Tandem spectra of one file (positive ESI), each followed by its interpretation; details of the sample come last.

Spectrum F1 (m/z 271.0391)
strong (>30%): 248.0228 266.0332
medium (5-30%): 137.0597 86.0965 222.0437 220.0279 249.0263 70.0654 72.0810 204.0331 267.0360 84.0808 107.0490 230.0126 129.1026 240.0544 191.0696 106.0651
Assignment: By mass alone: 106.0651 C7H8N+, 70.0654 C4H8N+. No confident formula. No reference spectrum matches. Retention 2.1 min.

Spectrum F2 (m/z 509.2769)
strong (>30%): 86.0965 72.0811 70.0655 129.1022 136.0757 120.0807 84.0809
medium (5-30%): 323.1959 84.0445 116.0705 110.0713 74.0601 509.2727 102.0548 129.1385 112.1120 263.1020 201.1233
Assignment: By mass alone: 120.0807 C8H10N+, 116.0705 C5H10NO2+, 86.0965 C5H12N+, 84.0809 C5H10N+, 84.0445 C4H6NO+, 74.0601 C3H8NO+, 72.0811 C4H10N+, 70.0655 C4H8N+. No confident formula. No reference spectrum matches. Retention 2.0 min.

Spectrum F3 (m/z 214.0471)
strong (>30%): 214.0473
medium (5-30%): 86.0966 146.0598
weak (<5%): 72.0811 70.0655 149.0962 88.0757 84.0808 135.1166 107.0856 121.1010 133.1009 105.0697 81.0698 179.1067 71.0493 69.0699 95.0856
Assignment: Assigned ions: 146.0598 C9H8NO+, 105.0697 C8H9+, 71.0493 C4H7O+. Tentative composition C10H9NNaO3+. Retention 2.0 min.

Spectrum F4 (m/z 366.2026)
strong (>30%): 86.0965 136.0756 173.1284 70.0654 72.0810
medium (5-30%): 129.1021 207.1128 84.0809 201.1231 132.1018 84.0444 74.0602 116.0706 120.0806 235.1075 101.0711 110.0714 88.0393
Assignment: Peaks explained: 173.1284 C8H17N2O2+, 136.0756 C8H10NO+, 86.0965 C5H12N+. Tentatively Ser-Ile-Phe, CCC(C)C(NC(=O)C(N)CO)C(=O)NC(Cc1ccccc1)C(=O)O or a related isomer (C18H27N3O5, [M+H]+). (p = 0.51). Retention 2.1 min.

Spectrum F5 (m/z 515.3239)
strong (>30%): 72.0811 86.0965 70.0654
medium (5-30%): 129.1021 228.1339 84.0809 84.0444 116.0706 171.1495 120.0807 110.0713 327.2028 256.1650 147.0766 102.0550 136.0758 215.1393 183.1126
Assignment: By mass alone: 120.0807 C8H10N+, 116.0706 C5H10NO2+, 102.0550 C4H8NO2+, 86.0965 C5H12N+, 84.0809 C5H10N+, 84.0444 C4H6NO+, 72.0811 C4H10N+, 70.0654 C4H8N+. No confident formula. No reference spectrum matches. Retention 1.9 min.

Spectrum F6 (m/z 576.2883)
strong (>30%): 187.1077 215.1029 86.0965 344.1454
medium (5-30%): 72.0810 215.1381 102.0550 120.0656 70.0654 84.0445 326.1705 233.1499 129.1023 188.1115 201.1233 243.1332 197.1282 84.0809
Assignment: Assigned ions: 344.1454 C14H22N3O7+, 215.1381 C10H19N2O3+, 215.1029 C9H15N2O4+, 187.1077 C8H15N2O3+, 86.0965 C5H12N+, 72.0810 C4H10N+. Likely formula C24H41N5O11 ([M+H]+, ion C24H42N5O11+). (p = 0.86). Retention 1.9 min.
Chance of each structure for C24H41N5O11 [M+H]+: 0.11 CC(C)CC(NC(=O)C(CCC(=O)O)NC(=O)C(NC(=O)C(N)CC(=O)O)C(C)C)C(=O)NC(C(=O)O)C(C)O (in silico); 0.89 not listed

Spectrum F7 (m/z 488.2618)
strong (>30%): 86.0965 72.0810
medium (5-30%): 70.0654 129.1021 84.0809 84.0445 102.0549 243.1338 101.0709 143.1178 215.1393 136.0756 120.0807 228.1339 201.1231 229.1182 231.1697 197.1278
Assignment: By mass alone: 120.0807 C8H10N+, 102.0549 C4H8NO2+, 101.0709 C4H9N2O+, 86.0965 C5H12N+, 84.0809 C5H10N+, 84.0445 C4H6NO+, 72.0810 C4H10N+, 70.0654 C4H8N+. No confident formula. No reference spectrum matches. Retention 2.0 min.

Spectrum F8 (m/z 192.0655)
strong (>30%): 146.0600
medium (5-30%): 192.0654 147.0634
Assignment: Mass differences fit CH2O2 to 146.0600. Tentatively 5-hydroxyindole-3-acetic acid, O=C(O)Cc1c[nH]c2ccc(O)cc12 (C10H9NO3, [M+H]+). (p = 0.52). Retention 2.0 min.
Chance of each structure for C10H9NO3 [M+H]+: 0.52 5-hydroxyindole-3-acetic acid, O=C(O)Cc1c[nH]c2ccc(O)cc12; 0.04 (2-oxo-2,3-dihydro-1H-indol-3-yl)acetic acid, O=C(O)CC1C(O)=Nc2ccccc21; 0.44 not listed

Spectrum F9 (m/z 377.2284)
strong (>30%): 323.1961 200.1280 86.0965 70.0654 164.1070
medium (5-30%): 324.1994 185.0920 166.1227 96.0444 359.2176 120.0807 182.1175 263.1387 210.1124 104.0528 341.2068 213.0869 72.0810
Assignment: Mass differences fit H2O to 359.2176, 3 H2O to 323.1961. Fragments: 323.1961 C17H27N2O4+, 200.1280 C10H18NO3+, 185.0920 C8H13N2O3+, 164.1070 C10H14NO+, 86.0965 C5H12N+, 70.0654 C4H8N+. Likely formula C17H32N2O7 ([M+H]+, ion C17H33N2O7+). (p = 0.89). Retention 2.0 min.

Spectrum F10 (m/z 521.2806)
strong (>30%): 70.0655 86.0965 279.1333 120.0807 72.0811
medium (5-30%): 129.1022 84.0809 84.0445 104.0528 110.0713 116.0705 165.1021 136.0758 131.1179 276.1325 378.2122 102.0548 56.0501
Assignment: Tentative composition C22H41N4O10+. This spectrum alone may not be enough to confirm it. (p = 0.53). Retention 1.9 min.

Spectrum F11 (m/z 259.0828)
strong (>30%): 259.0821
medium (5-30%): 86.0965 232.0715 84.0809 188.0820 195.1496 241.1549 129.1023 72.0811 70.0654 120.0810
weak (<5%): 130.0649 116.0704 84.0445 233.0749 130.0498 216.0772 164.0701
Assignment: Mass differences fit HCN to 232.0715. Tentative composition C12H11N4O3+. A better scan would help confirm this. Retention 1.9 min.

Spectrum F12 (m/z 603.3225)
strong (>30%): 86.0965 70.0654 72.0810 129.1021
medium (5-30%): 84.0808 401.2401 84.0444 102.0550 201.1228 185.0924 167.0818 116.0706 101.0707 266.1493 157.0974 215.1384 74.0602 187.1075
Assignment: By mass alone: 116.0706 C5H10NO2+, 102.0550 C4H8NO2+, 101.0707 C4H9N2O+, 86.0965 C5H12N+, 84.0808 C5H10N+, 84.0444 C4H6NO+, 72.0810 C4H10N+, 70.0654 C4H8N+. No confident formula. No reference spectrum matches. Retention 1.9 min.

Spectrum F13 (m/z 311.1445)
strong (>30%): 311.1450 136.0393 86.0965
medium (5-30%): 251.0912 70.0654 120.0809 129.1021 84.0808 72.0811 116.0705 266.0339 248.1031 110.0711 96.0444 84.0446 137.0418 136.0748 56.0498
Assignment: Tentative composition C12H19N6O4+. This spectrum alone may not be enough to confirm it. (p = 0.55). Retention 2.0 min.
Chance of each structure for C6H9N3O2 [2M+H]+: 0.30 histidine, NC(Cc1c[nH]cn1)C(=O)O; 0.70 not listed

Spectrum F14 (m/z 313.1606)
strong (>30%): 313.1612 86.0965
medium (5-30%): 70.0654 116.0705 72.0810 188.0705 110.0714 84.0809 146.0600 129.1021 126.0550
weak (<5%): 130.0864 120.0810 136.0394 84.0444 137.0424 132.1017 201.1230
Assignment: By mass alone: 116.0705 C5H10NO2+, 86.0965 C5H12N+, 84.0809 C5H10N+, 84.0444 C4H6NO+, 72.0810 C4H10N+, 70.0654 C4H8N+. Candidate ion formulas, none certain: C11H25N2O8+ 0.18. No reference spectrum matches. Retention 1.9 min.

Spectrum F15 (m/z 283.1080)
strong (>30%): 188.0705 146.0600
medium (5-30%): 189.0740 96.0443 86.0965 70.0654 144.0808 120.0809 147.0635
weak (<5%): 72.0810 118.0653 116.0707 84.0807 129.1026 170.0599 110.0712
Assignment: Ion formula C16H15N2O3+; adduct and structure open. A better scan would help confirm this. (p = 0.90). Retention 1.9 min.
Chance of each structure for C16H15N2O3 [M]+: 0.18 O=C(O)C(Cc1c[nH]c2ccccc12)[n+]1cccc(O)c1 (in silico); 0.82 not listed

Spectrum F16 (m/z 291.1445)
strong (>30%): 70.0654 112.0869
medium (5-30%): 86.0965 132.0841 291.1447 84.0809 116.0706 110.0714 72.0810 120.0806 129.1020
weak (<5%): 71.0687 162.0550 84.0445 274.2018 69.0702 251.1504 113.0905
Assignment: Tentative composition C14H19N4O3+. This spectrum alone may not be enough to confirm it. (p = 0.67). Retention 1.9 min.
Chance of each structure for C14H18N4O3 [M+H]+: 0.13 N=C(N)NCC(O)CC(=O)NC(=O)C=Cc1ccccc1 (in silico); 0.87 not listed

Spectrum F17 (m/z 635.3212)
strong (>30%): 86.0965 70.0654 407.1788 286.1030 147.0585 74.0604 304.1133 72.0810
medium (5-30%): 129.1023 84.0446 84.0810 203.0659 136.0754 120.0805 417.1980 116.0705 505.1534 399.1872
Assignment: By mass alone: 120.0805 C8H10N+, 116.0705 C5H10NO2+, 86.0965 C5H12N+, 84.0810 C5H10N+, 84.0446 C4H6NO+, 74.0604 C3H8NO+, 72.0810 C4H10N+, 70.0654 C4H8N+. No confident formula. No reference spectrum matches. Retention 2.0 min.

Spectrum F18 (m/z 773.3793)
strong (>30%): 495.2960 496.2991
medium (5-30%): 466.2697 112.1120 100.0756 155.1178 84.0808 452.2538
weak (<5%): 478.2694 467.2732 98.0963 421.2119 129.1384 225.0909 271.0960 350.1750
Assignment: By mass alone: 112.1120 C7H14N+, 84.0808 C5H10N+. No confident formula. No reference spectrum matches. Retention 2.0 min.

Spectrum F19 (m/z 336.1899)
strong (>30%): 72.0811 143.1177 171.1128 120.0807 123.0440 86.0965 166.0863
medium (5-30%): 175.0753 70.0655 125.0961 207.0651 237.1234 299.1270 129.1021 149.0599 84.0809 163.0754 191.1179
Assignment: Assigned ions: 171.1128 C8H15N2O2+, 143.1177 C7H15N2O+, 72.0811 C4H10N+. Tentatively Ala-Val-Phe, CC(N)C(=O)NC(C(=O)NC(Cc1ccccc1)C(=O)O)C(C)C or a related isomer (C17H25N3O4, [M+H]+). (p = 0.52). Retention 2.1 min.
Chance of each structure for C17H25N3O4 [M+H]+: 0.25 Ala-Val-Phe, CC(N)C(=O)NC(C(=O)NC(Cc1ccccc1)C(=O)O)C(C)C; 0.07 Val-Ala-Phe, CC(NC(=O)C(N)C(C)C)C(=O)NC(Cc1ccccc1)C(=O)O; 0.68 not listed

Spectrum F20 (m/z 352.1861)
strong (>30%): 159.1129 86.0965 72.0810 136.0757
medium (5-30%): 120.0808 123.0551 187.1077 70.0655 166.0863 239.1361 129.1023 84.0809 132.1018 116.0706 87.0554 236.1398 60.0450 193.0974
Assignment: Main product ions: 159.1129 C7H15N2O2+, 86.0965 C5H12N+, 72.0810 C4H10N+. Tentatively Val-Ser-Phe, CC(C)C(N)C(=O)NC(CO)C(=O)NC(Cc1ccccc1)C(=O)O or a related isomer (C17H25N3O5, [M+H]+). (p = 0.68). Retention 2.1 min.
Chance of each structure for C17H25N3O5 [M+H]+: 0.68 Val-Ser-Phe, CC(C)C(N)C(=O)NC(CO)C(=O)NC(Cc1ccccc1)C(=O)O; 0.04 Ser-Val-Phe, CC(C)C(NC(=O)C(N)CO)C(=O)NC(Cc1ccccc1)C(=O)O; 0.28 not listed

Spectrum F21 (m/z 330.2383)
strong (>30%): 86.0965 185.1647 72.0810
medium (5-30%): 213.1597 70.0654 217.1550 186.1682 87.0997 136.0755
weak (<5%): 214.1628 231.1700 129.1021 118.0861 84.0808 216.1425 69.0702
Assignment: Peaks explained: 185.1647 C10H21N2O+, 86.0965 C5H12N+, 72.0810 C4H10N+. Likely formula C16H31N3O4 ([M+H]+, ion C16H32N3O4+). Class: Polypeptides. (p = 1.00). Retention 2.0 min.
Chance of each structure for C16H31N3O4 [M+H]+: 0.11 Leu-Val-Val, CC(C)CC(N)C(=O)NC(C(=O)NC(C(=O)O)C(C)C)C(C)C; 0.05 Ile-Val-Val, CCC(C)C(N)C(=O)NC(C(=O)NC(C(=O)O)C(C)C)C(C)C; 0.05 Val-Ile-Val, CCC(C)C(NC(=O)C(N)C(C)C)C(=O)NC(C(=O)O)C(C)C; 0.03 Val-Leu-Val, CC(C)CC(NC(=O)C(N)C(C)C)C(=O)NC(C(=O)O)C(C)C; 0.76 not listed

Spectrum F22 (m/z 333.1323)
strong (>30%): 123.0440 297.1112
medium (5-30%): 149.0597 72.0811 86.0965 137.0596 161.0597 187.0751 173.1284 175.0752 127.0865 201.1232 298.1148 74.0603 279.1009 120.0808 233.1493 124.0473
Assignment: Mass differences fit 2 H2O to 297.1112, C6H10O4 to 187.0751. By mass alone: 120.0808 C8H10N+, 86.0965 C5H12N+, 74.0603 C3H8NO+, 72.0811 C4H10N+. Candidate ion formulas, none certain: C10H27N2O6P2+ 0.09. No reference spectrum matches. Retention 2.0 min.

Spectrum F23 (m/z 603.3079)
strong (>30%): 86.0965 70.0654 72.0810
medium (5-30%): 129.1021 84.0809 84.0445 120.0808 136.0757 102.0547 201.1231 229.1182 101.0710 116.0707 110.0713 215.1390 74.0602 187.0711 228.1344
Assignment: By mass alone: 120.0808 C8H10N+, 102.0547 C4H8NO2+, 101.0710 C4H9N2O+, 86.0965 C5H12N+, 84.0809 C5H10N+, 84.0445 C4H6NO+, 72.0810 C4H10N+, 70.0654 C4H8N+. No confident formula. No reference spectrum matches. Retention 2.0 min.

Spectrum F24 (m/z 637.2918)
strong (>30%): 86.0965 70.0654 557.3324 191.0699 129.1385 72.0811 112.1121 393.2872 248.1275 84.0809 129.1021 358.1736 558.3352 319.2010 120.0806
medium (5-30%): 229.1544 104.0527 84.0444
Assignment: By mass alone: 129.1385 C7H17N2+, 120.0806 C8H10N+, 112.1121 C7H14N+, 86.0965 C5H12N+, 84.0809 C5H10N+, 84.0444 C4H6NO+, 72.0811 C4H10N+, 70.0654 C4H8N+. No confident formula. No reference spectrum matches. Retention 2.1 min.

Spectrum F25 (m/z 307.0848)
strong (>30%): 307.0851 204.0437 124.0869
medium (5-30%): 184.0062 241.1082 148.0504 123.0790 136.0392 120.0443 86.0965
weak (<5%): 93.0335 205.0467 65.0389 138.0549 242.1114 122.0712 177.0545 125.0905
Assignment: Assigned ions: 204.0437 C6H10N3O3S+, 124.0869 C6H10N3+. Likely Cc1cc(C)nc(NS(=O)(=O)c2ccc(NC=O)cc2)n1 (C13H14N4O3S, [M+H]+). (p = 0.73). Retention 2.0 min.
Chance of each structure for C13H14N4O3S [M+H]+: 0.73 Cc1cc(C)nc(NS(=O)(=O)c2ccc(NC=O)cc2)n1; 0.27 not listed

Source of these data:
Source: Mus musculus
MS platform: Q Exactive
Study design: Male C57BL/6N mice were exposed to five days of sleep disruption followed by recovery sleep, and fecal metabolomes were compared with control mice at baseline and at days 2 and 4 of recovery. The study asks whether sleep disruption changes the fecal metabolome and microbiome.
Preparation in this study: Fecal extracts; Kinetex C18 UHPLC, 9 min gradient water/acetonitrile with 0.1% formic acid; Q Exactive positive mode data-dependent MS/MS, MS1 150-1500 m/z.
Method: C18 UHPLC, Q Exactive, positive mode
Strain: C57BL/6N
Material: feces
Study: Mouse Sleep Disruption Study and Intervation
Keywords: Sleep Disruption
MassIVE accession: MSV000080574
